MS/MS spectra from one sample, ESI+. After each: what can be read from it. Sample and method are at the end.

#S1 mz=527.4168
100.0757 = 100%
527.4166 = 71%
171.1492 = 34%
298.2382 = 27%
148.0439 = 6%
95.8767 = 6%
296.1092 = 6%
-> Ranked ion formulas (unconfirmed): C28H55N4O5+ 0.52. The first would be C28H54N4O5 as [M+H]+. Under C28H55N4O5+: fragment formulas: 298.2382 C17H32NO3+, 171.1492 C9H19N2O+, 100.0757 C5H10NO+. Elutes at 243 s.

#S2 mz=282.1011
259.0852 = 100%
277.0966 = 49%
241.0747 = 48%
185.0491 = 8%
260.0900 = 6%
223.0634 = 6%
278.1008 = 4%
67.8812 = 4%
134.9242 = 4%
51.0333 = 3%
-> Reads as metal adduct ion. Elutes at 222 s.

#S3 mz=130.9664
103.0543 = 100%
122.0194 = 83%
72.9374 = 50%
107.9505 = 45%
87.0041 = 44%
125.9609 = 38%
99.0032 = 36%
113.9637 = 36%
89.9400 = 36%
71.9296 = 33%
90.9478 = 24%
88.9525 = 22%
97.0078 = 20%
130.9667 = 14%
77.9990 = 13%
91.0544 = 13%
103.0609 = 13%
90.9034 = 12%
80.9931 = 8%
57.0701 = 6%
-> Reads as iron adduct ion (FeC2H5NO2+). Elutes at 224 s.

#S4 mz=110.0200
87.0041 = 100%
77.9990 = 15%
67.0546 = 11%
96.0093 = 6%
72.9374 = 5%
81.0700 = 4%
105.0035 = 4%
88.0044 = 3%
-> Reads as magnesium adduct ion (MgC2H4N3O+). A better scan would help confirm this. Elutes at 225 s.

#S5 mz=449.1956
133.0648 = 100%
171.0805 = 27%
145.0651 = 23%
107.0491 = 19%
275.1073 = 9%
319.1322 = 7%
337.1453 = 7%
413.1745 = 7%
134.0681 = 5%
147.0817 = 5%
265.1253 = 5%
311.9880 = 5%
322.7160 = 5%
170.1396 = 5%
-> Ion C27H29O6+, likely [M+H]+ of C27H28O6; structure open. Elutes at 247 s.
Fragment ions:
413.1745 C27H25O4+ (2 H2O lost)
319.1322 C21H19O3+
275.1073 C19H15O2+
171.0805 C12H11O+
145.0651 C10H9O+
133.0648 C9H9O+
107.0491 C7H7O+

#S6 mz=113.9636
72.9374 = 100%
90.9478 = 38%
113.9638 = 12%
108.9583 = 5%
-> Reads as iron adduct ion (FeC2H4NO+). Elutes at 231 s.

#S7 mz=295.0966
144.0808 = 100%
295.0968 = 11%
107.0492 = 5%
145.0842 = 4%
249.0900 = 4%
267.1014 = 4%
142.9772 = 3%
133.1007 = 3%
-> The ion is C18H15O4+. A better scan would help confirm this. Much of the strong signal is not assigned to this ion. Elutes at 236 s.

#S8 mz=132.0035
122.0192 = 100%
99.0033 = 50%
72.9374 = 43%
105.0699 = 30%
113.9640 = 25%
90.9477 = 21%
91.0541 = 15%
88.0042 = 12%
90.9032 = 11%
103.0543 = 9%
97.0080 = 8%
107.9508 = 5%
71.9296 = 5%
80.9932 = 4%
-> Unknown. Elutes at 233 s.

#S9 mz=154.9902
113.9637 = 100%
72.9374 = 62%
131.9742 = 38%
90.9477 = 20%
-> Reads as inorganic or metal-containing ion. Elutes at 231 s.

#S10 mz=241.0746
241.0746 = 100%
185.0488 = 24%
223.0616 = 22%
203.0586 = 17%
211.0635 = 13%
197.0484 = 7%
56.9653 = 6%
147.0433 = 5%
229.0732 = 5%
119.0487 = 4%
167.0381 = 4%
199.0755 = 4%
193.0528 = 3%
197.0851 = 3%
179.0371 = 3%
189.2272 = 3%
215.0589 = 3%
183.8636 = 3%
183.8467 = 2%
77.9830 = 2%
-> Mass differences fit CH2O to 211.0635, CO2 to 197.0851. Elutes at 221 s.

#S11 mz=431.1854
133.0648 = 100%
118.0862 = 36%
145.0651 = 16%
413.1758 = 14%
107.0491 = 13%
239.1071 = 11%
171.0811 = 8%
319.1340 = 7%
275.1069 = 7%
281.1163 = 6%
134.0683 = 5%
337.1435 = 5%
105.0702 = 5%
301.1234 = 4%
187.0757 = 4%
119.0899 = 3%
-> The ion is C27H27O5+. A better scan would help confirm this. Elutes at 247 s.
Fragment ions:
413.1758 C27H25O4+ (H2O lost)
337.1435 C21H21O4+ (C6H6O lost)
301.1234 C21H17O2+
281.1163 C18H17O3+
275.1069 C19H15O2+
239.1071 C16H15O2+
187.0757 C12H11O2+
171.0811 C12H11O+
145.0651 C10H9O+
133.0648 C9H9O+
107.0491 C7H7O+
105.0702 C8H9+

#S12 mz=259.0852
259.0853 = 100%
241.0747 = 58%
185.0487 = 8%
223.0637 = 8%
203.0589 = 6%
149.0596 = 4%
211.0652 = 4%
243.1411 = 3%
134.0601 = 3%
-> Reads as metal adduct ion. Elutes at 220 s.

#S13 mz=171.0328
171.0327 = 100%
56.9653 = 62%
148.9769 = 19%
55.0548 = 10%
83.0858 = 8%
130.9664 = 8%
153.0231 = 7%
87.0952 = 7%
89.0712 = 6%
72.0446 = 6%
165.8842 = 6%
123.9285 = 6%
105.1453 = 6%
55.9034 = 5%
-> Mass differences fit H2O to 153.0231. Elutes at 222 s.

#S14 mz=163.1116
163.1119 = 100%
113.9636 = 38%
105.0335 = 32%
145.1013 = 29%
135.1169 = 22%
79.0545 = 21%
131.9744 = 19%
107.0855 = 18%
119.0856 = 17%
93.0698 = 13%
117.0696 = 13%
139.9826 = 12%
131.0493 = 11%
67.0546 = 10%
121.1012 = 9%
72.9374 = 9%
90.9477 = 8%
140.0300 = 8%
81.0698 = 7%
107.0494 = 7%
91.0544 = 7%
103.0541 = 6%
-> The ion is C11H15O+. Elutes at 246 s.
Fragment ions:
163.1119 C11H15O+ precursor
145.1013 C11H13+ (H2O lost)
135.1169 C10H15+ (CO lost)
121.1012 C9H13+ (C2H2O lost)
119.0856 C9H11+ (C2H4O lost)
117.0696 C9H9+ (C2H6O lost)
107.0855 C8H11+ (C3H4O lost)
107.0494 C7H7O+ (C4H8 lost)
105.0335 C7H5O+ (C4H10 lost)
103.0541 C8H7+ (C3H8O lost)
93.0698 C7H9+ (C4H6O lost)
91.0544 C7H7+ (C4H8O lost)
81.0698 C6H9+ (C5H6O lost)
79.0545 C6H7+ (C5H8O lost)
67.0546 C5H7+ (C6H8O lost)

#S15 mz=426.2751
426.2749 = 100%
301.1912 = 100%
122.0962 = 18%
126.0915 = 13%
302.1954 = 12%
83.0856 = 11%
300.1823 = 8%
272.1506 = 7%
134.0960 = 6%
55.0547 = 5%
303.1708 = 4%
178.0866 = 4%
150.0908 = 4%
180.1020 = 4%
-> Ion formula probably C25H36N3O3+. Elutes at 248 s.
Fragment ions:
426.2749 C25H36N3O3+ precursor
303.1708 C17H23N2O3+
301.1912 C18H25N2O2+
180.1020 C10H14NO2+
178.0866 C10H12NO2+
150.0908 C9H12NO+
134.0960 C9H12N+
126.0915 C7H12NO+
122.0962 C8H12N+
83.0856 C6H11+
55.0547 C4H7+

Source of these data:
Species: Ceratotherium simum simum (southern white rhinoceros)
Acquired on: Q Exactive
Latitude and longitude as deposited: 32.88 N, 117.23 W
Material: feces
Sex: female
Extract: methanol-water (1:1)
Setting: zoo
Health: healthy
Method: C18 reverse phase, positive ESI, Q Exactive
Title: SD Zoo - Rhino fecal samples 2019
Tags: Rhino, fecal
